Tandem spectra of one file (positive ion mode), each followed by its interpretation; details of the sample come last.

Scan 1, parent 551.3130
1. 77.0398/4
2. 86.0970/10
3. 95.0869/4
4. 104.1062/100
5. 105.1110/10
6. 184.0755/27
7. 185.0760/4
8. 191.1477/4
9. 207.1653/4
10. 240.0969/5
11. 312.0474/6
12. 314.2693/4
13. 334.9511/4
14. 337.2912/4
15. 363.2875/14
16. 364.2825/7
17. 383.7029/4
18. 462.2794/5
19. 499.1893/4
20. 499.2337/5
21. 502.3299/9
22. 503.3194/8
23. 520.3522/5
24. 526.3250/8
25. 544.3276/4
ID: Ion formula C30H48O7P+; adduct and structure open. Another ion of the same compound would help confirm this. Some main peaks are unassigned, so the spectrum may be mixed. It comes off at 6.5 min.

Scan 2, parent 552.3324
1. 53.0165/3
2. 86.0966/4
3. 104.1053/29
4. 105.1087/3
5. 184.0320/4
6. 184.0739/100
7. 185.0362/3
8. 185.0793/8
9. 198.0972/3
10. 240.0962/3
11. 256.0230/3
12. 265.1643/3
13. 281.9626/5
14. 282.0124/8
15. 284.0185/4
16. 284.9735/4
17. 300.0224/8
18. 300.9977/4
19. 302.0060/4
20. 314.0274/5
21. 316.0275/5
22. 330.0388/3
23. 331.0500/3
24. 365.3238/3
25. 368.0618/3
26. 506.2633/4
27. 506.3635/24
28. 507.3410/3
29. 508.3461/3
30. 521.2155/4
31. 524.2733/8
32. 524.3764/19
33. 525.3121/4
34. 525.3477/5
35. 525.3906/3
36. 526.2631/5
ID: Tentatively the lipid LPS 20:1 (C26H50NO9P, [M+H]+). A better scan would help confirm this. Confidence 0.54. It comes off at 7.4 min.
Annotated peaks: 86.0966 = C5H12N+ | 184.0739 = C12H10NO+

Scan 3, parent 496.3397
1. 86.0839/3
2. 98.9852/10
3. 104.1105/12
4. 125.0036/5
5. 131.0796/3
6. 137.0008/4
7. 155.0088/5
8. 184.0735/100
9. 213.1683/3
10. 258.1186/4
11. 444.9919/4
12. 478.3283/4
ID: Ion formula C24H51NO7P+; adduct and structure open. A better scan would help confirm this. Confidence 0.98. It comes off at 7.2 min.
Annotated peaks: 155.0088 = C3H8O5P+ | 184.0735 = C5H15NO4P+

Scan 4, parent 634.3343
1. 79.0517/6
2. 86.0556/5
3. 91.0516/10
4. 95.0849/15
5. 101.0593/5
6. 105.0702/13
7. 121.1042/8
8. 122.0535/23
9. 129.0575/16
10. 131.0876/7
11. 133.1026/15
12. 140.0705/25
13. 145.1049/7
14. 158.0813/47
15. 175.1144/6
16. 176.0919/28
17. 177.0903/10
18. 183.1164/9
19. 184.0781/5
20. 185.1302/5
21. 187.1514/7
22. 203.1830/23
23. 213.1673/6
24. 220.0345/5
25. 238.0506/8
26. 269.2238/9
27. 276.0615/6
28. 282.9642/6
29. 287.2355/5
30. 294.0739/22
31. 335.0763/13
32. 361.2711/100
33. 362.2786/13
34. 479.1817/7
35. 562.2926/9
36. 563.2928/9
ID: By mass alone: 158.0813 C7H12NO3+, 140.0705 C7H10NO2+, 105.0702 C8H9+, 95.0849 C7H11+. No confident formula. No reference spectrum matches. It comes off at 6.3 min.

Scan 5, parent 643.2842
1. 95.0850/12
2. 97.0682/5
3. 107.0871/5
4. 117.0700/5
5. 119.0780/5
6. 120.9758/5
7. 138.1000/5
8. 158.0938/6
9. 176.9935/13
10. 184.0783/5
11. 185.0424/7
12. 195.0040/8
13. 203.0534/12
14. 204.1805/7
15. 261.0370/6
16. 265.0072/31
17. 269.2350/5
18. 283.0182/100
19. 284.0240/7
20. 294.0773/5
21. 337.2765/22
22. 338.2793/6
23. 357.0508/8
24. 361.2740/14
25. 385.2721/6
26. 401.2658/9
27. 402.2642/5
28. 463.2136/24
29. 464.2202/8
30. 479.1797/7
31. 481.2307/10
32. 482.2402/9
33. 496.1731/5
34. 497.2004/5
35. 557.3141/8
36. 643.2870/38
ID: Tentatively the lipid LPI 20:4 (C29H49O12P, [M+Na]+). Confidence 0.54. It comes off at 6.3 min.
Annotated peaks: 95.0850 = C7H11+ | 117.0700 = C9H9+ | 120.9758 = C2HO6+ | 185.0424 = C6H10NaO5+ | 203.0534 = C8H11O6+ | 265.0072 = C6H11NaO8P+ | 283.0182 = C6H13NaO9P+ | 361.2740 = C23H37O3+ | 479.1797 = C22H33NaO8P+ | 481.2307 = C23H39NaO7P+ | 643.2870 = C29H49NaO12P+ precursor

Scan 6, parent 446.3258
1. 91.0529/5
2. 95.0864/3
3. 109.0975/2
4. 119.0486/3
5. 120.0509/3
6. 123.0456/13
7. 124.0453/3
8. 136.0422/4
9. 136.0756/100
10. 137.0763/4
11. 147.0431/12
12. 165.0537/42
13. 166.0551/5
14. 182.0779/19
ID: Ion formula C27H44NO4+; adduct and structure open. A better scan would help confirm this. Confidence 0.97. It comes off at 7.9 min.
Annotated peaks: 91.0529 = C7H7+ | 136.0756 = C8H10NO+ | 147.0431 = C9H7O2+ | 165.0537 = C9H9O3+

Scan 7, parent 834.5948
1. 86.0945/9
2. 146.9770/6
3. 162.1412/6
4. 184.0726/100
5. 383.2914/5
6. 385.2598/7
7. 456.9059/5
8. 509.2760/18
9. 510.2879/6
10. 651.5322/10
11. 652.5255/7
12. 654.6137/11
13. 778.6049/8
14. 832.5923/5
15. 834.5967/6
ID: Ion C48H85NO8P+, likely [M+H]+ of C48H84NO8P; structure open. Likely class: Glycerophospholipids. Confidence 0.89. It comes off at 8.8 min.
Annotated peaks: 184.0726 = C5H15NO4P+ | 654.6137 = C44H80NO2+ | 778.6049 = C46H85NO6P+ (loss of C2O2)

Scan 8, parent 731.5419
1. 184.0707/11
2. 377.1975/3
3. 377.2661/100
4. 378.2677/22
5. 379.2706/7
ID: Ion formula C42H76NaO8+; adduct and structure open. A better scan would help confirm this. Confidence 0.92. It comes off at 7.7 min.

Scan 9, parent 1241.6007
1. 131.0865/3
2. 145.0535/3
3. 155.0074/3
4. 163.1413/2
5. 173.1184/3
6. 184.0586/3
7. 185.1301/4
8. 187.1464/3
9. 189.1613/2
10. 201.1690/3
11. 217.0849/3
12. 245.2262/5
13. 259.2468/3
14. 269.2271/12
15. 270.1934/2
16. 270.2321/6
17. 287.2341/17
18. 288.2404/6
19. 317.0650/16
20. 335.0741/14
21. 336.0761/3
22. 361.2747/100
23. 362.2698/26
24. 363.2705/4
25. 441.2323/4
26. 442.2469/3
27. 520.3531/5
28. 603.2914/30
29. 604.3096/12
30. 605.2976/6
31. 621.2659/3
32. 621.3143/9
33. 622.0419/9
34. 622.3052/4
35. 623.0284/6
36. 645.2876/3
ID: Probably LPI 20:4, C29H49O12P, as [2M+H]+. Another ion of the same compound would help confirm this. Confidence 0.78. It comes off at 6.3 min.
Annotated peaks: 245.2262 = C18H29+ | 287.2341 = C20H31O+

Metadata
Organism or sample type: Mus musculus
Acquired on: maXis
Run details: extract: methanol-water (7:3); background: antibiotic treated (ampicillin, vancomycin, neomycin, metronidazole); method: C18 reverse phase, ESI positive, maXis Impact HD; health: healthy; treatment: gavage of Tyrosocholic acid; material: liver
Title: Antibiotic Mice All Tissue
